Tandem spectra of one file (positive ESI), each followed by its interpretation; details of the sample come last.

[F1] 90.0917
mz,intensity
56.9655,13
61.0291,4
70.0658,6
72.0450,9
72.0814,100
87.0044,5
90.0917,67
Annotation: [M+H]+ of C4H11NO; best candidate, uncertain: Dimethylethanolamine, CN(C)CCO. Likely class: Organonitrogen compounds. (p = 0.57) The spectrum may be mixed. Retention 2.3 min. Energy setting: 30.
Peaks: 72.0814 C4H10N+ (loss of H2O); 90.0917 C4H12NO+ (precursor)
Chance of each structure for C4H11NO [M+H]+: Dimethylethanolamine, CN(C)CCO: 57%; other: 43%

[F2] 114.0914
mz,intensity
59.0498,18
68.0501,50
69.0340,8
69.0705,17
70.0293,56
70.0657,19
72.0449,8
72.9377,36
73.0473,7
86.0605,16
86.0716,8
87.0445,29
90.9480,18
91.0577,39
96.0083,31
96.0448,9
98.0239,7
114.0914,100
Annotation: Likely formula C6H11NO ([M+H]+, ion C6H12NO+). (p = 0.76) The spectrum may be mixed. Retention 2.3 min. Energy setting: 30.
Peaks: 59.0498 C3H7O+ (loss of C3H5N); 68.0501 C4H6N+ (loss of C2H6O); 69.0340 C4H5O+ (loss of C2H7N); 69.0705 C5H9+ (loss of CH3NO); 70.0293 C3H4NO+ (loss of C3H8); 70.0657 C4H8N+ (loss of C2H4O); 72.0449 C3H6NO+ (loss of C3H6); 86.0605 C4H8NO+ (loss of C2H4); 114.0914 C6H12NO+ (precursor)
Chance of each structure for C6H11NO [M+H]+: Caprolactam, OC1=NCCCCC1: 36%; 2-hydroxyhexanenitrile, CCCCC(O)C#N: 4%; other: 60%

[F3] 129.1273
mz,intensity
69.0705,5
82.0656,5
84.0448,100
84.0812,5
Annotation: The ion is C8H17O+. This ion alone may not settle the call. Some main peaks are unassigned, so the spectrum may be mixed. The spectrum may be mixed. Retention 2.3 min. Energy setting: 30.

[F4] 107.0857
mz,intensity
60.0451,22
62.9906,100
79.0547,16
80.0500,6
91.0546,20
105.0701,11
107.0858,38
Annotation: The ion is C8H11+. Some main peaks are unassigned, so the spectrum may be mixed. The spectrum may be mixed. Retention 2.3 min. Energy setting: 30.

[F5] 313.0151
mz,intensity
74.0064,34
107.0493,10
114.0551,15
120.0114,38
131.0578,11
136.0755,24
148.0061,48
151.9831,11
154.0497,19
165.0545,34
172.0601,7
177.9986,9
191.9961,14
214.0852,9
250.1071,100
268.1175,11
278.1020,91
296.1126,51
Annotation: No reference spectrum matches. Formula: undetermined. By mass alone: 107.0493 C7H7O+. Retention 2.3 min. Energy setting: 30.

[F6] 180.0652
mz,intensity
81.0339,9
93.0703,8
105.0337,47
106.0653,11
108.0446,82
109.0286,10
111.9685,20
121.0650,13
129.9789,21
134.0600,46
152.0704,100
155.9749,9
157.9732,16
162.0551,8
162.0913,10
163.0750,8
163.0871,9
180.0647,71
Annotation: Likely formula C9H9NO3 ([M+H]+, ion C9H10NO3+). (p = 0.75). Retention 2.3 min. Energy setting: 30.
Peaks: 81.0339 C5H5O+ (loss of C4H5NO2); 93.0703 C7H9+ (loss of C2HNO3); 105.0337 C7H5O+ (loss of C2H5NO2); 106.0653 C7H8N+ (loss of C2H2O3); 108.0446 C6H6NO+ (loss of C3H4O2); 109.0286 C6H5O2+ (loss of C3H5NO); 121.0650 C8H9O+ (loss of CHNO2); 134.0600 C8H8NO+ (loss of CH2O2); 152.0704 C8H10NO2+ (loss of CO); 162.0551 C9H8NO2+ (loss of H2O); 180.0647 C9H10NO3+ (precursor)
Chance of each structure for C9H9NO3 [M+H]+: Hippuric acid, O=C(O)CNC(=O)c1ccccc1: 11%; CC1C(=O)OCc2ccc(C=O)n21: 10%; N-(3,4-dihydroxyphenyl)prop-2-enamide, C=CC(=O)Nc1ccc(O)c(O)c1: 4%; other: 75%

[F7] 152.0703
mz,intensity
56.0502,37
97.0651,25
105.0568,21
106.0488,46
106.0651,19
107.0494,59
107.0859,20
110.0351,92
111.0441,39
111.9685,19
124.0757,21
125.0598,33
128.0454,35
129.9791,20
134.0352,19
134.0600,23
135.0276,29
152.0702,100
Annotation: The ion is C8H10NO2+. The spectrum may be mixed. Retention 2.3 min. Energy setting: 30.

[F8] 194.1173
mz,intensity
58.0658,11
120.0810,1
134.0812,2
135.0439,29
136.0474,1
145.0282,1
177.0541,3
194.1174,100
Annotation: [M]+ of C11H16NO2; a weak lead is (4-carboxyphenyl)methyl-trimethylazanium, C[N+](C)(C)Cc1ccc(C(=O)O)cc1 or something close to it. (p = 0.52). Retention 2.3 min. Energy setting: 30.
Peaks: 58.0658 C3H8N+; 120.0810 C8H10N+ (loss of C3H6O2); 135.0439 C8H7O2+ (loss of C3H9N); 194.1174 C11H16NO2+ (precursor)
Chance of each structure for C11H16NO2 [M]+: (4-carboxyphenyl)methyl-trimethylazanium, C[N+](C)(C)Cc1ccc(C(=O)O)cc1: 34%; (3-carboxyphenyl)methyl-trimethylazanium, C[N+](C)(C)Cc1cccc(C(=O)O)c1: 6%; other: 60%

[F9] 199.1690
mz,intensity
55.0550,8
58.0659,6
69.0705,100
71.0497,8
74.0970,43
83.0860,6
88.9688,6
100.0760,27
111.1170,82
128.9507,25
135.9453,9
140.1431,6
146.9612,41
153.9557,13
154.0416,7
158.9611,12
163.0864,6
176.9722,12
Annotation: The ion is C12H23O2+. This scan alone may not settle the call. (p = 0.96). Retention 2.3 min. Energy setting: 30.
Peaks: 55.0550 C4H7+; 69.0705 C5H9+; 71.0497 C4H7O+; 83.0860 C6H11+; 111.1170 C8H15+ (loss of C4H8O2)

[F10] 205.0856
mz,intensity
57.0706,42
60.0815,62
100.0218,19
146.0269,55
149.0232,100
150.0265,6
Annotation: The ion is C12H13O3+. This scan alone may not settle the call. (p = 0.97) The spectrum may be mixed. Retention 2.3 min. Energy setting: 30.
Peaks: 57.0706 C4H9+; 149.0232 C8H5O3+ (loss of C4H8)
Chance of each structure for C12H14O4 [M+H-H2O]+: Monobutyl phthalate, CCCCOC(=O)c1ccccc1C(=O)O: 15%; other: 85%

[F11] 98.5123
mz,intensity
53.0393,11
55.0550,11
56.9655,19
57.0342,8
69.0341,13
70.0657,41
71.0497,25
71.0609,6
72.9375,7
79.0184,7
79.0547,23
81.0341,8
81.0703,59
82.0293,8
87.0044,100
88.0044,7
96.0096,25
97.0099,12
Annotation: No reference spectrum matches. Formula: undetermined. The spectrum may be mixed. Retention 2.3 min. Energy setting: 30.

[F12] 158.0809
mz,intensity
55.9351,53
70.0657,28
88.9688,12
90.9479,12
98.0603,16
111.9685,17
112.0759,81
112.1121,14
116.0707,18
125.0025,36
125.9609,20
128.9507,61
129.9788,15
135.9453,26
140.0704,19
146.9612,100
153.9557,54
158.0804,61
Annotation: The ion is C7H12NO3+. Some main peaks are unassigned, so the spectrum may be mixed. The spectrum may be mixed. Retention 2.3 min. Energy setting: 30.

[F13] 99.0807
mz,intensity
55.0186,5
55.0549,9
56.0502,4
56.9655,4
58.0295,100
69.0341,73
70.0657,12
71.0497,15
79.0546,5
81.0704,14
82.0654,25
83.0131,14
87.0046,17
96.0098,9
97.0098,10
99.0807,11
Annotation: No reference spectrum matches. Formula: undetermined. By mass alone: 81.0704 C6H9+, 71.0497 C4H7O+, 70.0657 C4H8N+, 69.0341 C4H5O+, 55.0549 C4H7+. The spectrum may be mixed. Retention 2.4 min. Energy setting: 30.

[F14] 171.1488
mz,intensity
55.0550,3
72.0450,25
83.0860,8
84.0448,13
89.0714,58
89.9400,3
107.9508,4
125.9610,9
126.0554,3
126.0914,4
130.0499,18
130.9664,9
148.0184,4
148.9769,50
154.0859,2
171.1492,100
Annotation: Best ion formula, uncertain: C9H19N2O+. (p = 0.66). Retention 2.4 min. Energy setting: 30.
Peaks: 55.0550 C4H7+; 72.0450 C3H6NO+ (loss of C6H13N); 83.0860 C6H11+ (loss of C3H8N2O); 84.0448 C4H6NO+ (loss of C5H13N); 89.0714 C3H9N2O+ (loss of C6H10); 126.0914 C7H12NO+ (loss of C2H7N); 171.1492 C9H19N2O+ (precursor)
Chance of each structure for C9H18N2O [M+H]+: 3-Cyclohexyl-1,1-dimethylurea, CN(C)C(=O)NC1CCCCC1: 40%; other: 60%

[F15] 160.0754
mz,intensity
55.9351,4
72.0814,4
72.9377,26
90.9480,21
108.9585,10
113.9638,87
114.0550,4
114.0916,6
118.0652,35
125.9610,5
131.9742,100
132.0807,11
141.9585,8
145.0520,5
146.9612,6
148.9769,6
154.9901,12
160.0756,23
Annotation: Best ion formula, uncertain: C10H10NO+. This scan alone may not settle the call. Some main peaks are unassigned, so the spectrum may be mixed. The spectrum may be mixed. Retention 2.4 min. Energy setting: 30.

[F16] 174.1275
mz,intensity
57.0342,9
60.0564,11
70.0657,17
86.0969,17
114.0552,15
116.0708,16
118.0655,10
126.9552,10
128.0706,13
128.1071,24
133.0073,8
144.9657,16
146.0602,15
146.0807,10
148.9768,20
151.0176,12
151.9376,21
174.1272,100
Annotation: Best ion formula, uncertain: C12H16N+. The spectrum may be mixed. Retention 2.4 min. Energy setting: 30.

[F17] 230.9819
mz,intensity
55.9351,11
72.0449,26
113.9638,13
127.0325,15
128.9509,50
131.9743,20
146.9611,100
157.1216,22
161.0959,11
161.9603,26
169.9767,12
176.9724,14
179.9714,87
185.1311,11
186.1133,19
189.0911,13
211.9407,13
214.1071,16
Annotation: Reads as inorganic or metal-containing ion. (p = 0.80). Retention 2.4 min. Energy setting: 30.

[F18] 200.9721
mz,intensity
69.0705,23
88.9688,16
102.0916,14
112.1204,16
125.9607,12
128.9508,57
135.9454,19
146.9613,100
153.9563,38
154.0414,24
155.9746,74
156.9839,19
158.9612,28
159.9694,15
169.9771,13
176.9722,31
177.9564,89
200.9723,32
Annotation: Reads as inorganic or metal-containing ion. (p = 0.80). Retention 2.4 min. Energy setting: 30.

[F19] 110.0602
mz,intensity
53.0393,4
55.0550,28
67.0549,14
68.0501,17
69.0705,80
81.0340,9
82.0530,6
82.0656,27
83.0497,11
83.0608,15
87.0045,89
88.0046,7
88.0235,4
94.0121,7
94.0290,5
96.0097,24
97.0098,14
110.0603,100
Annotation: The ion is C6H8NO+. Possibly formed in the source. Some main peaks are unassigned, so the spectrum may be mixed. The spectrum may be mixed. Retention 2.4 min. Energy setting: 30.

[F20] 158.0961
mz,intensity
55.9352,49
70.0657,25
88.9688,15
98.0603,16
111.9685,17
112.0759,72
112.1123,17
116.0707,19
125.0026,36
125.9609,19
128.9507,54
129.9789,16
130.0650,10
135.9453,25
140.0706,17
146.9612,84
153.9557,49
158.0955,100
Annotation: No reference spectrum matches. Formula: undetermined. By mass alone: 130.0650 C9H8N+, 70.0657 C4H8N+. Commonly read as 70.0657 (proline immonium), though other structures fit. The spectrum may be mixed. Retention 2.4 min. Energy setting: 30.

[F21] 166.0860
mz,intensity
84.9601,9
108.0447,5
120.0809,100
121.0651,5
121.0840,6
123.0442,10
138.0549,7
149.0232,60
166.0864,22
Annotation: Likely Phenylalanine, NC(Cc1ccccc1)C(=O)O (C9H11NO2, [M+H]+). (p = 0.84). Retention 2.4 min. Energy setting: 30.
Peaks: 108.0447 C6H6NO+ (loss of C3H6O); 120.0809 C8H10N+ phenylalanine immonium; 121.0651 C8H9O+ (loss of CH3NO); 123.0442 C7H7O2+ (loss of C2H5N); 138.0549 C7H8NO2+ (loss of C2H4); 166.0864 C9H12NO2+ (precursor)
Chance of each structure for C9H11NO2 [M+H]+: Phenylalanine, NC(Cc1ccccc1)C(=O)O: 84%; other: 16%

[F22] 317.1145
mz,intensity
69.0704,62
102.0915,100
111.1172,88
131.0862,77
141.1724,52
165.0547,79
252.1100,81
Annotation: Likely formula C16H22O4 ([M+K]+, ion C16H22KO4+). Likely class: Benzene and substituted derivatives. This ion alone may not settle the call. (p = 0.90). Retention 2.4 min. Energy setting: 30.
Peaks: 69.0704 C5H9+; 111.1172 C8H15+; 131.0862 C10H11+; 165.0547 C9H9O3+

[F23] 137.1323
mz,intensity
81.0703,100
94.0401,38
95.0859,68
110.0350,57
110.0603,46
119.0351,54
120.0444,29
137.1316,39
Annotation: Best ion formula, uncertain: C10H17+. The spectrum may be mixed. Retention 2.4 min. Energy setting: 30.

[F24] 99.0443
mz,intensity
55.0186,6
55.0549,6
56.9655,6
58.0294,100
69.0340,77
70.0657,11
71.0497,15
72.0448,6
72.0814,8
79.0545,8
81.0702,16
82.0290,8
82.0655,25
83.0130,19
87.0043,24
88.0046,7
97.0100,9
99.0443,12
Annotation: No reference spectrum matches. Formula: undetermined. Losses from the precursor: CH2O to 69.0340. By mass alone: 83.0130 C4H3O2+, 71.0497 C4H7O+, 69.0340 C4H5O+, 58.0294 C2H4NO+, 55.0549 C4H7+. The spectrum may be mixed. Retention 2.4 min. Energy setting: 30.

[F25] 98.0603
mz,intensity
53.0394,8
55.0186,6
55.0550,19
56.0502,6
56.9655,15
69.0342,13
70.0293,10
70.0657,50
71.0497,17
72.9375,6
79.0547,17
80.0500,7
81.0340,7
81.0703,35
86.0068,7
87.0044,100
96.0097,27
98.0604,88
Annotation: Best ion formula, uncertain: C5H8NO+. This ion alone may not settle the call. The spectrum may be mixed. Retention 2.4 min. Energy setting: 30.

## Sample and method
Species: Mus musculus
Mass spectrometer: Thermo Q Exactive Orbitrap
This injection: material: kidney; strain: C57BL/6; time: day 21 after surgery; treatment: sham surgery; method: positive mode
Data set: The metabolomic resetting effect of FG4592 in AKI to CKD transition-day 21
